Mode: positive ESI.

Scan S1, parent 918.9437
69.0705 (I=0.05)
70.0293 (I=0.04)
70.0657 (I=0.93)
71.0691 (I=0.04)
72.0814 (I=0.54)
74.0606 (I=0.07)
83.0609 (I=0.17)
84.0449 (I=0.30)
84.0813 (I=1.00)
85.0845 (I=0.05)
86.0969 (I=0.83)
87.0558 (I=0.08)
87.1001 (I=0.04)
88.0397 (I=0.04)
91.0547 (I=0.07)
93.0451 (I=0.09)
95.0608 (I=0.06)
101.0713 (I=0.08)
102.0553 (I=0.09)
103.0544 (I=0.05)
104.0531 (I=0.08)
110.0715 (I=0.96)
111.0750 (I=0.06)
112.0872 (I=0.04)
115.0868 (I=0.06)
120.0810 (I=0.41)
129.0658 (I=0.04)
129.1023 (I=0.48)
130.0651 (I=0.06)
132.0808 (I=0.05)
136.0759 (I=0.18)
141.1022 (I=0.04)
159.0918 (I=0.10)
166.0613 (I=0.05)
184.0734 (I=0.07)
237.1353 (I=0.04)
Low-mass fragments fit 159.0918 C10H11N2+, 130.0651 C9H8N+, 120.0810 C8H10N+, 115.0868 C5H11N2O+, 110.0715 C5H8N3+, 103.0544 C8H7+, 102.0553 C4H8NO2+, 101.0713 C4H9N2O+, 95.0608 C5H7N2+, 93.0451 C5H5N2+, 91.0547 C7H7+, 87.0558 C3H7N2O+, 86.0969 C5H12N+, 84.0813 C5H10N+, 84.0449 C4H6NO+, 83.0609 C4H7N2+, 74.0606 C3H8NO+, 72.0814 C4H10N+, 70.0657 C4H8N+, 69.0705 C5H9+. Retention 2.6 min.

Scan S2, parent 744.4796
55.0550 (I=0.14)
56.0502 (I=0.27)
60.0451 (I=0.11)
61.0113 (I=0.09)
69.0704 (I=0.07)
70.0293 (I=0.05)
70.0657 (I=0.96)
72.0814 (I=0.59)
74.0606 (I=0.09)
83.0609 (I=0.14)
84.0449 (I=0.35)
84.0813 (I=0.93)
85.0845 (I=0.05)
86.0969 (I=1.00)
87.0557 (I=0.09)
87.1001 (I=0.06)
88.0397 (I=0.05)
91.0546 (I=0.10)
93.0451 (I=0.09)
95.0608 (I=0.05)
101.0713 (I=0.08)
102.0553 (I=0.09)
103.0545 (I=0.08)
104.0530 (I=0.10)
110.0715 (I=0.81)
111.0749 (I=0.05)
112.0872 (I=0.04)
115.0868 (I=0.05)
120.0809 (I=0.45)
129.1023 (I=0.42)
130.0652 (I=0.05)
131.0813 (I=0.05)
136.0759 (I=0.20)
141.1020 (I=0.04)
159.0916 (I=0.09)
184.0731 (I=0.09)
Low-mass fragments fit 159.0916 C10H11N2+, 130.0652 C9H8N+, 120.0809 C8H10N+, 110.0715 C5H8N3+, 103.0545 C8H7+, 102.0553 C4H8NO2+, 101.0713 C4H9N2O+, 93.0451 C5H5N2+, 91.0546 C7H7+, 87.0557 C3H7N2O+, 86.0969 C5H12N+, 84.0813 C5H10N+, 84.0449 C4H6NO+, 83.0609 C4H7N2+, 74.0606 C3H8NO+, 72.0814 C4H10N+, 70.0657 C4H8N+, 70.0293 C3H4NO+, 69.0704 C5H9+, 60.0451 C2H6NO+, 56.0502 C3H6N+, 55.0550 C4H7+. Retention 2.6 min.

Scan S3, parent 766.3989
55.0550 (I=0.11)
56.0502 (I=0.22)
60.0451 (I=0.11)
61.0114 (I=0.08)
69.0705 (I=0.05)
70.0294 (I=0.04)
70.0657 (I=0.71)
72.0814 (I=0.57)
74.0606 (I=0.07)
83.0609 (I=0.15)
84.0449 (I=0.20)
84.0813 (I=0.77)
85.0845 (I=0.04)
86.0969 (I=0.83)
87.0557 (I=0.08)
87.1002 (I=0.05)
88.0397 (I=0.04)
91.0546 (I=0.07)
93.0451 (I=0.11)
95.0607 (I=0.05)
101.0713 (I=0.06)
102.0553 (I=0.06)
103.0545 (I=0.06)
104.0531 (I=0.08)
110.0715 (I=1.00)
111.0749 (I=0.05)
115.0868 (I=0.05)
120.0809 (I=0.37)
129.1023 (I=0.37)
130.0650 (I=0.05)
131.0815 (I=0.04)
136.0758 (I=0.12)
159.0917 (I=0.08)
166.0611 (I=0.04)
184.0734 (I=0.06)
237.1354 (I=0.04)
Low-mass fragments fit 159.0917 C10H11N2+, 120.0809 C8H10N+, 110.0715 C5H8N3+, 103.0545 C8H7+, 102.0553 C4H8NO2+, 101.0713 C4H9N2O+, 93.0451 C5H5N2+, 91.0546 C7H7+, 87.0557 C3H7N2O+, 86.0969 C5H12N+, 84.0813 C5H10N+, 84.0449 C4H6NO+, 83.0609 C4H7N2+, 74.0606 C3H8NO+, 72.0814 C4H10N+, 70.0657 C4H8N+, 69.0705 C5H9+, 60.0451 C2H6NO+, 56.0502 C3H6N+, 55.0550 C4H7+. Retention 2.6 min.

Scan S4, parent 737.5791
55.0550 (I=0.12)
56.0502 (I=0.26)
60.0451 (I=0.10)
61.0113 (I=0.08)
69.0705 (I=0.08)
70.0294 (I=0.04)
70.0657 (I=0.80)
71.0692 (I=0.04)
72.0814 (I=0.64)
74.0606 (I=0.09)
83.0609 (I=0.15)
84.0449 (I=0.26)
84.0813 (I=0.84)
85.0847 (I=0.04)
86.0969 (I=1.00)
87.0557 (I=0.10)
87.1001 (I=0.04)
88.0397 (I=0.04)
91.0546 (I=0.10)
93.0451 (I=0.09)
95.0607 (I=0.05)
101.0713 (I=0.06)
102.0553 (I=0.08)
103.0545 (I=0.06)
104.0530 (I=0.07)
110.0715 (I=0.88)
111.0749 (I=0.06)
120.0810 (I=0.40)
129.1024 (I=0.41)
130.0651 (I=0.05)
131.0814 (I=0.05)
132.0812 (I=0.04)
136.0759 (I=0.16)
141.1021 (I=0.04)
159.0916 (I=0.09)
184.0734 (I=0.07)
Low-mass fragments fit 159.0916 C10H11N2+, 131.0814 C5H11N2O2+, 120.0810 C8H10N+, 110.0715 C5H8N3+, 103.0545 C8H7+, 102.0553 C4H8NO2+, 101.0713 C4H9N2O+, 95.0607 C5H7N2+, 93.0451 C5H5N2+, 91.0546 C7H7+, 87.0557 C3H7N2O+, 86.0969 C5H12N+, 84.0813 C5H10N+, 84.0449 C4H6NO+, 83.0609 C4H7N2+, 74.0606 C3H8NO+, 72.0814 C4H10N+, 70.0657 C4H8N+, 69.0705 C5H9+, 60.0451 C2H6NO+, 56.0502 C3H6N+, 55.0550 C4H7+. Retention 2.7 min.

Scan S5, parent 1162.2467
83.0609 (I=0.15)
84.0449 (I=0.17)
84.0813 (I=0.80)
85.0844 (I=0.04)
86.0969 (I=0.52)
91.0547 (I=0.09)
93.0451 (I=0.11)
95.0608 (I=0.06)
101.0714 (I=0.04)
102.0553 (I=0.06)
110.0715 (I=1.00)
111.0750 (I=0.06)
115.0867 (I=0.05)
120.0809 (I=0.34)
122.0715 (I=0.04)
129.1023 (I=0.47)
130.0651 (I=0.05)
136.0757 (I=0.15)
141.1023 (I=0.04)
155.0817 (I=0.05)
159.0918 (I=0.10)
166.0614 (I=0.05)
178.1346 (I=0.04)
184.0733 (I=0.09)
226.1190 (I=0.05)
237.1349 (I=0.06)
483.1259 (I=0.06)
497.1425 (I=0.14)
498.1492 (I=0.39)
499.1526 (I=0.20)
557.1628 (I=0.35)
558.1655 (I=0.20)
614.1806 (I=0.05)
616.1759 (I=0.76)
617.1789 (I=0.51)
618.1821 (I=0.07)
Low-mass fragments fit 159.0918 C10H11N2+, 130.0651 C9H8N+, 120.0809 C8H10N+, 110.0715 C5H8N3+, 102.0553 C4H8NO2+, 95.0608 C5H7N2+, 93.0451 C5H5N2+, 91.0547 C7H7+, 86.0969 C5H12N+, 84.0813 C5H10N+, 84.0449 C4H6NO+, 83.0609 C4H7N2+. Retention 2.8 min.

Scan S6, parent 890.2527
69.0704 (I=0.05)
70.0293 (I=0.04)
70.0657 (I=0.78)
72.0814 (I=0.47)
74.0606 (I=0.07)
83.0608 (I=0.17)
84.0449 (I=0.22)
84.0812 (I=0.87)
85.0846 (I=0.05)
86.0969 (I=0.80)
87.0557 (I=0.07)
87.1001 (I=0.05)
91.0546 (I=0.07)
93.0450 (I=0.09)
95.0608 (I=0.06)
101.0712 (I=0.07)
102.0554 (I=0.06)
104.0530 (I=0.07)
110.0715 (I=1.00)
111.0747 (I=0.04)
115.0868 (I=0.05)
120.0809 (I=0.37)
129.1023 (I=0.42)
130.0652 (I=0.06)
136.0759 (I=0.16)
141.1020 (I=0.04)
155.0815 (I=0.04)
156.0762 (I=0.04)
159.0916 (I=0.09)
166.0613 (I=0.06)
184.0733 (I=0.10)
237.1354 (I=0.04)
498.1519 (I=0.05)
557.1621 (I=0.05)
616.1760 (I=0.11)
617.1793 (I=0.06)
Low-mass fragments fit 159.0916 C10H11N2+, 130.0652 C9H8N+, 120.0809 C8H10N+, 110.0715 C5H8N3+, 102.0554 C4H8NO2+, 101.0712 C4H9N2O+, 95.0608 C5H7N2+, 93.0450 C5H5N2+, 91.0546 C7H7+, 87.0557 C3H7N2O+, 86.0969 C5H12N+, 84.0812 C5H10N+, 84.0449 C4H6NO+, 83.0608 C4H7N2+, 74.0606 C3H8NO+, 72.0814 C4H10N+, 70.0657 C4H8N+. Retention 2.8 min.

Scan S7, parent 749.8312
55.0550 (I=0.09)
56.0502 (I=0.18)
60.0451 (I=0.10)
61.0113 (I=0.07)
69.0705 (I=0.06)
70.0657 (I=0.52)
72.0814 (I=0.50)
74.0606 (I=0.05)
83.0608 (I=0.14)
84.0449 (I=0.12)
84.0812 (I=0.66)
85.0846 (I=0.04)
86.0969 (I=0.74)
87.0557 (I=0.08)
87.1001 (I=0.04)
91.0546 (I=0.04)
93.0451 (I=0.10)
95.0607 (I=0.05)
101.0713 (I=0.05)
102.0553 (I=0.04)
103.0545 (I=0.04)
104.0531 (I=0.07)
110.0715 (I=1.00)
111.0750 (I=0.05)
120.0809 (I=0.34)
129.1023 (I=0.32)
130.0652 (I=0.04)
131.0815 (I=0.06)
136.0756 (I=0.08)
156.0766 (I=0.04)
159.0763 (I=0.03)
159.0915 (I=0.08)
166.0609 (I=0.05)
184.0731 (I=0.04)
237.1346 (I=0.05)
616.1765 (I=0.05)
Low-mass fragments fit 159.0915 C10H11N2+, 131.0815 C5H11N2O2+, 120.0809 C8H10N+, 110.0715 C5H8N3+, 93.0451 C5H5N2+, 87.0557 C3H7N2O+, 86.0969 C5H12N+, 84.0812 C5H10N+, 84.0449 C4H6NO+, 83.0608 C4H7N2+, 74.0606 C3H8NO+, 72.0814 C4H10N+, 70.0657 C4H8N+, 69.0705 C5H9+, 60.0451 C2H6NO+, 56.0502 C3H6N+, 55.0550 C4H7+. Retention 2.8 min.

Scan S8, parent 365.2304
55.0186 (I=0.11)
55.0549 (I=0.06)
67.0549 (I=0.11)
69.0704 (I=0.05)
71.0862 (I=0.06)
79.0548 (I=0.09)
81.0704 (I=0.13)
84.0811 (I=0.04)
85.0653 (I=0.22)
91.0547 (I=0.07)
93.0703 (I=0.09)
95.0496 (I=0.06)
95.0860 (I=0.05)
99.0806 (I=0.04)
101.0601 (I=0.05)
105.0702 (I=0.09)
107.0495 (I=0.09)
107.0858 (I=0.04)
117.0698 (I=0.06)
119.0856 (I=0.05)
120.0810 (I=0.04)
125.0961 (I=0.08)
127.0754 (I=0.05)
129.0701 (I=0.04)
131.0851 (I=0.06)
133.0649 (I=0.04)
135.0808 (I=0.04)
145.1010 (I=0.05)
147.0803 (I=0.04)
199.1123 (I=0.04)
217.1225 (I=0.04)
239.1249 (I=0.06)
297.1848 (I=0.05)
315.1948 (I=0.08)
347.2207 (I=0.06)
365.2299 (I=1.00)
Losses from the precursor: H2O to 347.2207. Low-mass fragments fit 145.1010 C11H13+, 135.0808 C9H11O+, 131.0851 C10H11+, 129.0701 C10H9+, 120.0810 C8H10N+, 119.0856 C9H11+, 117.0698 C9H9+, 107.0858 C8H11+, 107.0495 C7H7O+, 105.0702 C8H9+, 101.0601 C5H9O2+, 95.0860 C7H11+, 95.0496 C6H7O+, 93.0703 C7H9+, 91.0547 C7H7+, 85.0653 C5H9O+, 84.0811 C5H10N+, 81.0704 C6H9+, 79.0548 C6H7+, 71.0862 C5H11+, 69.0704 C5H9+, 67.0549 C5H7+, 55.0549 C4H7+, 55.0186 C3H3O+. Retention 2.8 min.

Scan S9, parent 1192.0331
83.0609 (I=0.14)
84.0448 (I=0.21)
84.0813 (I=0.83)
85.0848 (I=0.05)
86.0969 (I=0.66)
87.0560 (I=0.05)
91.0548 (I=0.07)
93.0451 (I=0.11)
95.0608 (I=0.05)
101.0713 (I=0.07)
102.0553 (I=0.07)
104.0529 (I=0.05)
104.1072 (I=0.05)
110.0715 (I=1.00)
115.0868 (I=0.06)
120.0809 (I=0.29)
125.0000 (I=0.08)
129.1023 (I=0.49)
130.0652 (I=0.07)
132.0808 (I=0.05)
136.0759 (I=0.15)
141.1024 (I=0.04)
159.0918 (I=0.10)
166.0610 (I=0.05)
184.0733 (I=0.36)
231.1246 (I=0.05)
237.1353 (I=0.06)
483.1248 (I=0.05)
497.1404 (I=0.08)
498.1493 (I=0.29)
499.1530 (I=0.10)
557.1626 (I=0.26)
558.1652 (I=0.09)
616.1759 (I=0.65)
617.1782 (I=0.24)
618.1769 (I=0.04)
Low-mass fragments fit 159.0918 C10H11N2+, 132.0808 C9H10N+, 130.0652 C9H8N+, 120.0809 C8H10N+, 115.0868 C5H11N2O+, 110.0715 C5H8N3+, 104.1072 C5H14NO+, 102.0553 C4H8NO2+, 101.0713 C4H9N2O+, 95.0608 C5H7N2+, 93.0451 C5H5N2+, 91.0548 C7H7+, 86.0969 C5H12N+, 84.0813 C5H10N+, 84.0448 C4H6NO+, 83.0609 C4H7N2+. Retention 2.8 min.

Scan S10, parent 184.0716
57.0706 (I=0.05) = C4H9+
58.0739 (I=0.03)
60.0815 (I=0.09) = C3H10N+
71.0736 (I=0.05)
72.0814 (I=0.16) = C4H10N+
73.0846 (I=0.06)
83.0495 (I=0.01)
86.0969 (I=0.62) = C5H12N+
98.9846 (I=0.08) = H4O4P+
100.0761 (I=0.08) = C5H10NO+
101.0794 (I=0.07)
104.1072 (I=0.02)
105.0336 (I=0.01)
106.0373 (I=0.02)
113.1073 (I=0.04)
125.0000 (I=0.48) = C2H6O4P+
142.0502 (I=0.02)
184.0734 (I=1.00) = C5H15NO4P+ (precursor)
Composition C5H15NO4P+; not identified further. Confidence 1.00. Retention 2.9 min.
Chance of each structure for C5H14NO4P [M]+: Phosphocholine, C[N+](C)(C)CCOP(=O)([O-])O: 47%; something else: 53%

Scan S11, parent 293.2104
55.0186 (I=0.03) = C3H3O+
55.0550 (I=0.07) = C4H7+
67.0549 (I=0.07) = C5H7+
69.0704 (I=0.04) = C5H9+
71.0862 (I=0.03) = C5H11+
79.0548 (I=0.07) = C6H7+
81.0339 (I=0.03) = C5H5O+
81.0704 (I=0.09) = C6H9+
83.0860 (I=0.03) = C6H11+
91.0547 (I=0.05) = C7H7+
93.0703 (I=0.08) = C7H9+
95.0496 (I=0.06) = C6H7O+
95.0859 (I=0.06) = C7H11+
97.1016 (I=0.02) = C7H13+
99.0808 (I=0.02) = C6H11O+
105.0703 (I=0.05) = C8H9+
107.0495 (I=0.04) = C7H7O+
107.0858 (I=0.05) = C8H11+
109.0653 (I=0.04) = C7H9O+
117.0697 (I=0.02) = C9H9+
119.0856 (I=0.03) = C9H11+
121.0649 (I=0.05) = C8H9O+
121.1017 (I=0.02) = C9H13+
125.0963 (I=0.06) = C8H13O+
131.0859 (I=0.03) = C10H11+
133.1011 (I=0.02) = C10H13+
135.0804 (I=0.02) = C9H11O+
137.0459 (I=0.16)
145.1010 (I=0.03) = C11H13+
149.0966 (I=0.03) = C10H13O+
151.1117 (I=0.04) = C10H15O+
165.1276 (I=0.02) = C11H17O+
177.1273 (I=0.03) = C12H17O+
219.1744 (I=0.06) = C15H23O+
275.2004 (I=0.11) = C18H27O2+
293.2107 (I=1.00) = C18H29O3+ (precursor)
Composition C18H29O3+; not identified further. Likely class: Fatty Acyls. Confidence 1.00. Retention 2.9 min.

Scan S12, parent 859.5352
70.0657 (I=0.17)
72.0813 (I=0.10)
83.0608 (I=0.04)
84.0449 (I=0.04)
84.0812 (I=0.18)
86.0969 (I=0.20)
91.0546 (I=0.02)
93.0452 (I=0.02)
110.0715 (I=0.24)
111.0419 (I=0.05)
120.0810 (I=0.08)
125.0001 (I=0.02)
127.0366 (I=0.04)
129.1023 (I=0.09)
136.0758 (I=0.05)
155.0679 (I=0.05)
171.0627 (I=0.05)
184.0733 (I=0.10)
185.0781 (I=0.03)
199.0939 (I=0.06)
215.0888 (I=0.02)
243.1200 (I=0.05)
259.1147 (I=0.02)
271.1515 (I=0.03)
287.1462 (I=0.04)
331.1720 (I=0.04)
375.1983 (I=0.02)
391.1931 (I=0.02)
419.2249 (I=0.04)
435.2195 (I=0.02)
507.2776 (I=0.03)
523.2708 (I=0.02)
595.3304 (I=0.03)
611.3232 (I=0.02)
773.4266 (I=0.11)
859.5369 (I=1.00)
Low-mass fragments fit 120.0810 C8H10N+, 110.0715 C5H8N3+, 93.0452 C5H5N2+, 91.0546 C7H7+, 86.0969 C5H12N+, 84.0812 C5H10N+, 84.0449 C4H6NO+, 83.0608 C4H7N2+, 72.0813 C4H10N+, 70.0657 C4H8N+. Retention 3.0 min.

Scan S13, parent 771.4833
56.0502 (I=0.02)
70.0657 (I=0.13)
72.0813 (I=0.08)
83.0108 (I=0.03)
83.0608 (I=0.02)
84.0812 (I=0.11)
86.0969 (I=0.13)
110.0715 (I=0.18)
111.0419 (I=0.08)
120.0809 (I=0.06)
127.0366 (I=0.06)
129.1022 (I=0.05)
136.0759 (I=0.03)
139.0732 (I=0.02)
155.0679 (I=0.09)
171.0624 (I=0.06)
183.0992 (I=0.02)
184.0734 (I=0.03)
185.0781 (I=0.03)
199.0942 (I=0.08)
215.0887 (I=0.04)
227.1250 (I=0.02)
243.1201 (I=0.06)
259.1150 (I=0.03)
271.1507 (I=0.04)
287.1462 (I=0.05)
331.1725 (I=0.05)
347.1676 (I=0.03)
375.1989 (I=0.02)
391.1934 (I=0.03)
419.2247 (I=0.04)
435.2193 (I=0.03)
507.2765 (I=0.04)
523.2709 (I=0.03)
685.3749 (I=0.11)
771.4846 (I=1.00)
Low-mass fragments fit 120.0809 C8H10N+, 110.0715 C5H8N3+, 86.0969 C5H12N+, 84.0812 C5H10N+, 83.0608 C4H7N2+, 72.0813 C4H10N+, 70.0657 C4H8N+, 56.0502 C3H6N+. Retention 3.0 min.

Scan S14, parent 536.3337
60.0815 (I=0.11) = C3H10N+
67.0549 (I=0.04)
69.0703 (I=0.02)
71.0497 (I=0.03)
71.0735 (I=0.04)
81.0703 (I=0.03)
86.0969 (I=0.42) = C5H12N+
93.0702 (I=0.02)
95.0859 (I=0.02)
98.9844 (I=0.03)
104.1073 (I=0.47) = C5H14NO+
124.9999 (I=0.22) = C2H6O4P+
173.0812 (I=0.04)
184.0733 (I=1.00) = C5H15NO4P+
264.2682 (I=0.05) = C18H34N+
518.3242 (I=0.20) = C26H49NO7P+
536.3321 (I=0.08) = C26H51NO8P+ (precursor)
A weak lead: LPC 18:2;O, C26H50NO8P, [M+H]+. Confidence 0.93. Retention 3.3 min.

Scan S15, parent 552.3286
55.0549 (I=0.02)
60.0815 (I=0.11) = C3H10N+
67.0550 (I=0.02)
71.0734 (I=0.03)
81.0704 (I=0.04)
86.0969 (I=0.41) = C5H12N+
88.0397 (I=0.02)
98.9845 (I=0.04)
104.1073 (I=0.47) = C5H14NO+
124.9999 (I=0.24) = C2H6O4P+
184.0733 (I=1.00) = C5H15NO4P+
411.3089 (I=0.03)
412.2094 (I=0.02)
452.2393 (I=0.02)
516.3094 (I=0.02)
534.3196 (I=0.07) = C26H49NO8P+
552.3314 (I=0.12) = C26H51NO9P+ (precursor)
A weak lead: LPC 18:2;O2, C26H50NO9P, [M+H]+. Confidence 0.89. Retention 3.4 min.

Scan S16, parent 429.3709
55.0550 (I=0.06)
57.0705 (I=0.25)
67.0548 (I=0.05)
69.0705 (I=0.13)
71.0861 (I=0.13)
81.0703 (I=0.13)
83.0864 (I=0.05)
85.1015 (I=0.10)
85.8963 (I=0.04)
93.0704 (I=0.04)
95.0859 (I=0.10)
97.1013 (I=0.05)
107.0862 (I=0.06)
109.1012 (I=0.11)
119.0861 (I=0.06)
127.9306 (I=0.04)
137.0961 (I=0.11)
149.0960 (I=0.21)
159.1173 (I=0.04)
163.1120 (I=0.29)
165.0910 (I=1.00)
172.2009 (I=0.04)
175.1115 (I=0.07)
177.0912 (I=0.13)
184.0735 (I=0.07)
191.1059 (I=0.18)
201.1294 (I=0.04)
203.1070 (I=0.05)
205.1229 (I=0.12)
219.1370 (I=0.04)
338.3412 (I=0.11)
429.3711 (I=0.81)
Tentative formulas, best first: C29H49O2+ (score 0.74, explains 87%). If C29H49O2+: fragments: 205.1229 C13H17O2+, 203.1070 C13H15O2+, 177.0912 C11H13O2+, 175.1115 C12H15O+, 165.0910 C10H13O2+, 163.1120 C11H15O+, 159.1173 C12H15+, 149.0960 C10H13O+, 137.0961 C9H13O+, 119.0861 C9H11+, 109.1012 C8H13+, 107.0862 C8H11+, 97.1013 C7H13+, 95.0859 C7H11+, 93.0704 C7H9+, 85.1015 C6H13+, 83.0864 C6H11+, 81.0703 C6H9+, 71.0861 C5H11+, 69.0705 C5H9+, 67.0548 C5H7+, 57.0705 C4H9+, 55.0550 C4H7+. Retention 3.7 min.

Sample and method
Organism or sample type: Golden Syrian hamster
Mass spectrometer: Q Exactive Plus
Sample metadata: method: C8 column, positive mode, Q Exactive Plus; health: infected with Leishmania donovani; material: spleen; treatment: antibiotics
Dataset: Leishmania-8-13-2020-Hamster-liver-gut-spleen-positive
